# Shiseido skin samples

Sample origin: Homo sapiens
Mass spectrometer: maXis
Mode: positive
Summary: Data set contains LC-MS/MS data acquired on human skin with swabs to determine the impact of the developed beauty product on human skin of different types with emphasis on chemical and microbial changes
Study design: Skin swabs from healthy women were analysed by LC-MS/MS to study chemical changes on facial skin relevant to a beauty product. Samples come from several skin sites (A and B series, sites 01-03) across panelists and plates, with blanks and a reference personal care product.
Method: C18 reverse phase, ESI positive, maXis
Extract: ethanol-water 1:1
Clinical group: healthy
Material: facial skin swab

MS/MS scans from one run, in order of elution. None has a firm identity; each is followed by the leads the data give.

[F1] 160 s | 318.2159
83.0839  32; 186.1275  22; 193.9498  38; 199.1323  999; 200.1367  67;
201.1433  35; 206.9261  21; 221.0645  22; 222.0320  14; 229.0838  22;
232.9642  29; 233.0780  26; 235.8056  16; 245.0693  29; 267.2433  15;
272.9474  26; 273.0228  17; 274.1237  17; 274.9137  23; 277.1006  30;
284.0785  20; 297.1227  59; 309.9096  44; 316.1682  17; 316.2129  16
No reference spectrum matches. Ranked ion formulas (unconfirmed): C16H33NO3P+ (31% of fragment height).

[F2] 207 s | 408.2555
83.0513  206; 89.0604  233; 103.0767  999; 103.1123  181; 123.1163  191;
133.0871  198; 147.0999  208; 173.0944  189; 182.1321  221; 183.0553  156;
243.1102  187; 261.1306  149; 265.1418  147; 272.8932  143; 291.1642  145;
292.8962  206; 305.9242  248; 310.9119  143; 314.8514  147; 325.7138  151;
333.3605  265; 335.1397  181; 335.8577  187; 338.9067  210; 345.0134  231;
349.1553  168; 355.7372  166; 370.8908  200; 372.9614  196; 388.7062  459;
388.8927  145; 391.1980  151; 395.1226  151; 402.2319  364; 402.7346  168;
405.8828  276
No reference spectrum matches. Formula: undetermined. Small ions: 103.1123 C6H15O+, 89.0604 C4H9O2+.

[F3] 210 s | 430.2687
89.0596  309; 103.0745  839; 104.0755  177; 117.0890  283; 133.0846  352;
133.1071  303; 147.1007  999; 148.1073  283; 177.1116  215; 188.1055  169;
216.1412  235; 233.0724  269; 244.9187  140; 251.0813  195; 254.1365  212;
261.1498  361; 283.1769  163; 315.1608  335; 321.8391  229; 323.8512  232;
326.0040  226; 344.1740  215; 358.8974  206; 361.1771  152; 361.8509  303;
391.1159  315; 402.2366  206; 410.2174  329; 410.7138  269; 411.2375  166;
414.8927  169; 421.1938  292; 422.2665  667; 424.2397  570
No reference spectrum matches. Formula: undetermined. Neutral losses: C2H4 to 402.2366. Small ions: 89.0596 C4H9O2+.

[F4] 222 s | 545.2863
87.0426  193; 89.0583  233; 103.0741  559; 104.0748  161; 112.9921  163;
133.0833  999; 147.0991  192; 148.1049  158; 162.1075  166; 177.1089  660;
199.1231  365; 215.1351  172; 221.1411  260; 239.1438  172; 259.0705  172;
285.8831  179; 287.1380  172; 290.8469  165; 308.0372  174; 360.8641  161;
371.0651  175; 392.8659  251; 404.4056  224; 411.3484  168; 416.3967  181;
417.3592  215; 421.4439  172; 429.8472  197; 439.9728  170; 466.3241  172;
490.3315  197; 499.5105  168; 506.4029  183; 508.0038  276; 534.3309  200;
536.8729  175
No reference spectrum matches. Formula: undetermined. Small ions: 89.0583 C4H9O2+, 87.0426 C4H7O2+.

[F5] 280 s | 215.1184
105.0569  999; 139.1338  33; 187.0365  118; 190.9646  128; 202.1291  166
Ion formula probably C13H15N2O+.

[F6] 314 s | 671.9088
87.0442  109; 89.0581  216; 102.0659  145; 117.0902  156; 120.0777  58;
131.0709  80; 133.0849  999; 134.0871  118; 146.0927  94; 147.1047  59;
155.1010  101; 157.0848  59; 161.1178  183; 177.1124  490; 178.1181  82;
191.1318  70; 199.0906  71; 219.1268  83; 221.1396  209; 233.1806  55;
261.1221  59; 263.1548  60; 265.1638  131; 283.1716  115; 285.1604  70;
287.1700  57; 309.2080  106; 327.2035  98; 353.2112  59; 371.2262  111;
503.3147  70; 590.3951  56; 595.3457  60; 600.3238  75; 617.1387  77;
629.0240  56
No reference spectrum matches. Formula: undetermined. Small ions: 89.0581 C4H9O2+, 87.0442 C4H7O2+.

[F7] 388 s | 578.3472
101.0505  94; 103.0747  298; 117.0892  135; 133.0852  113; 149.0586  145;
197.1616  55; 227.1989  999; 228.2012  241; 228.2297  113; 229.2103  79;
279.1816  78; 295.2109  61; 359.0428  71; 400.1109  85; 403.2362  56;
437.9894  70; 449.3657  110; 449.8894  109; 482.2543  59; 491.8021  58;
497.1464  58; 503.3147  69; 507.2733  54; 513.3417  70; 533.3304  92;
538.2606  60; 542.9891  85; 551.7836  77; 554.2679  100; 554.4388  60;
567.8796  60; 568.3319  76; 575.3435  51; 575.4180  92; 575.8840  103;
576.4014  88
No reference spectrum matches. Ranked ion formulas (unconfirmed): C28H53NO9P+ (63% of fragment height).

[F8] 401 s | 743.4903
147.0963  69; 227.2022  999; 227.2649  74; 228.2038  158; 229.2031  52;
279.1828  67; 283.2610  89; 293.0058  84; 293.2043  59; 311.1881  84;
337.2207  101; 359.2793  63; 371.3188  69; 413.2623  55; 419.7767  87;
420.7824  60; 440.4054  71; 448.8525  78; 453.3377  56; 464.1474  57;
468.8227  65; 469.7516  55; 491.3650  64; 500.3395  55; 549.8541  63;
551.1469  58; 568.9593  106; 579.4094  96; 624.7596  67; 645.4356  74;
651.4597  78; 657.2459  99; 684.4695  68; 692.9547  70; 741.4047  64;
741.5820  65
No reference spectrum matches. Ranked ion formulas (unconfirmed): C47H67O7+ (63% of fragment height).

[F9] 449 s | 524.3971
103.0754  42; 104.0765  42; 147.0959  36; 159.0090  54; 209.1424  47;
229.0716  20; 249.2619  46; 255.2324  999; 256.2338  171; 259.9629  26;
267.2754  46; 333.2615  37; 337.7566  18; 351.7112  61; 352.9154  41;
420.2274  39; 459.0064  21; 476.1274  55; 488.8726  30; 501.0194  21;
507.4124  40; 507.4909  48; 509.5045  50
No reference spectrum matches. Ranked ion formulas (unconfirmed): C30H54NO6+ (36% of fragment height).

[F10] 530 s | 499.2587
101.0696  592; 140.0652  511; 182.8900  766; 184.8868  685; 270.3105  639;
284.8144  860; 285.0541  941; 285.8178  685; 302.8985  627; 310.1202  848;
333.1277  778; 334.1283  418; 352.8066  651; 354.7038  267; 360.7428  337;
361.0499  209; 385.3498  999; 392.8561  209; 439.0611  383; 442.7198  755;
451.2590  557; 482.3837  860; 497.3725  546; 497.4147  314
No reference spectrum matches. Formula: undetermined. Neutral losses: CH4S to 451.2590. Small ions: 101.0696 C4H9N2O+.

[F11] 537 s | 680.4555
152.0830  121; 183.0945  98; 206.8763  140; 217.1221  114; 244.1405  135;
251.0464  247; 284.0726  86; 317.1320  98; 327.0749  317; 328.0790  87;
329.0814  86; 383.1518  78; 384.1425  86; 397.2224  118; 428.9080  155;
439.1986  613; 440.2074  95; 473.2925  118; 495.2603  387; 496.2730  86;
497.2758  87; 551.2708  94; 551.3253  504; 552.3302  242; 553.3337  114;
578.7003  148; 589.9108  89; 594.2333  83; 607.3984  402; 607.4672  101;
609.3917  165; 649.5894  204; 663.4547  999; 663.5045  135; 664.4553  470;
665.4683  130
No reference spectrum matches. Ranked ion formulas (unconfirmed): C41H62NO7+ (73% of fragment height).
